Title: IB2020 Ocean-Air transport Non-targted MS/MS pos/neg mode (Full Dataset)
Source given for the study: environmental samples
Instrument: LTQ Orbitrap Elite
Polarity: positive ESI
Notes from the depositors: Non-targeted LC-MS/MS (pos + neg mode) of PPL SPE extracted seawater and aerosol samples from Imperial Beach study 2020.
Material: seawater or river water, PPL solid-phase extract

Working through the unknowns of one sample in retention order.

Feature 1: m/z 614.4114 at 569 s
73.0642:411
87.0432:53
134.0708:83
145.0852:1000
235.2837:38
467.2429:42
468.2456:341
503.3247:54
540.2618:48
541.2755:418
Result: Fragments with one fitting formula: 145.0852 C7H13O3+, 134.0708 C7H8N3+, 87.0432 C4H7O2+. No formula scored well. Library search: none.

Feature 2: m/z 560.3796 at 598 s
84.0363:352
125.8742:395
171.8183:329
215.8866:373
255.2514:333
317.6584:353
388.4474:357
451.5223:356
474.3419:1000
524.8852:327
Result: Ion formula probably C29H54NO9+. Another ion of the same compound would help confirm this.

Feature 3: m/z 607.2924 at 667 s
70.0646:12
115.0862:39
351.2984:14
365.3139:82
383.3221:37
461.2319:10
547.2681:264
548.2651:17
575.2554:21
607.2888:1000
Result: Ion formula probably C36H39N4O5+. Confidence 0.81.
Assigned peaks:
- 607.2888 precursor
- 547.2681 C34H35N4O3+
- 115.0862 C5H11N2O+
- 70.0646 C4H8N+
Structure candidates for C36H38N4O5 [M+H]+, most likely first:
- C=Cc1c(C)c2cc3nc(c4c5[nH]c(cc6nc(cc1[nH]2)C(C)=C6CC)c(C)c5=C(O)C4C(=O)OC)C(CCC(=O)OC)C=3C: 12%
- not listed: 88%

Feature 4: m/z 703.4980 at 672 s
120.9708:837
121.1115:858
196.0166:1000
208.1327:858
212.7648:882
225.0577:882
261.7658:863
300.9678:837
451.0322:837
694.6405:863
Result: Composition C36H72NaO11+; not identified further. Another ion of the same compound would help confirm this.

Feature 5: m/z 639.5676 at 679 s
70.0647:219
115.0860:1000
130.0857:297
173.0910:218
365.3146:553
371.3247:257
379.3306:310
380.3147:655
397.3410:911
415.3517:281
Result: [M+H]+ of C38H74N2O5; a weak lead is 5-amino-2-(7-icosanoyloxytridecanoylamino)pentanoic acid, CCCCCCCCCCCCCCCCCCCC(=O)OC(CCCCCC)CCCCCC(=O)NC(CCCN)C(=O)O or something close to it. Confidence 0.52.
Assigned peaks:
- 415.3517 C23H47N2O4+
- 397.3410 C23H45N2O3+
- 380.3147 C23H42NO3+
- 379.3306 C23H43N2O2+
- 371.3247 C21H43N2O3+
- 365.3146 C22H41N2O2+
- 173.0910 C7H13N2O3+
- 130.0857 C6H12NO2+
- 115.0860 C5H11N2O+
- 70.0647 C4H8N+

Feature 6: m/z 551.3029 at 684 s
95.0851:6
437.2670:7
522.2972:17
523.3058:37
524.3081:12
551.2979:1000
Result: Neutral losses: CO to 523.3058. Fragments with one fitting formula: 95.0851 C7H11+. No formula scored well. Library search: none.

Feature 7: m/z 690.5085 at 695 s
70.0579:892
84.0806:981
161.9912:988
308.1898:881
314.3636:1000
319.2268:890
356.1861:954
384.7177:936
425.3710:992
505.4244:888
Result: Ion formula probably C37H73NO8P+.

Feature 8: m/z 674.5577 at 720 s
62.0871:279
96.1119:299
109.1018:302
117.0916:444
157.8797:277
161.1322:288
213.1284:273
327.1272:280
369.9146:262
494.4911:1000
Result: Ion C38H76NO8+, likely [M+H]+ of C38H75NO8; structure open.

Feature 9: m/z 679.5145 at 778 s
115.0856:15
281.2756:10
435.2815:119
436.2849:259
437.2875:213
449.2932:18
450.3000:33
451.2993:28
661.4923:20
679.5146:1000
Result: Ion formula probably C37H70N2NaO7+. What was isolated is the M+2 isotope of that ion. Confidence 0.60.

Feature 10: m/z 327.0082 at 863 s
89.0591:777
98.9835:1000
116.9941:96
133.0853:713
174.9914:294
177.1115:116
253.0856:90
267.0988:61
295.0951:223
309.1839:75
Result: Composition C9H19Cl3O4P+; not identified further.

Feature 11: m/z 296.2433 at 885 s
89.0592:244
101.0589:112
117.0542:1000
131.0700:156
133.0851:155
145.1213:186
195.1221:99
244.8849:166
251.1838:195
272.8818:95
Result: Ion formula probably C14H34NO5+. Confidence 0.61.
Assigned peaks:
- 251.1838 C12H27O5+
- 195.1221 C8H19O5+
- 145.1213 C8H17O2+
- 133.0851 C6H13O3+
- 131.0700 C6H11O3+
- 117.0542 C5H9O3+
- 101.0589 C5H9O2+
- 89.0592 C4H9O2+
Structure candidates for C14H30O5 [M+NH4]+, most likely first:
- CCCCOCCOCCOCC(OCC)OCC (in silico): 15%
- not listed: 85%

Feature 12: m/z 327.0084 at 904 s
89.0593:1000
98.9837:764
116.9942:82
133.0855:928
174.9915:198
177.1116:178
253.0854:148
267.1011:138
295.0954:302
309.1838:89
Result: Fragments with one fitting formula: 89.0593 C4H9O2+. Possible markers: 89.0593 (polyethylene glycol unit). No formula scored well. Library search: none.
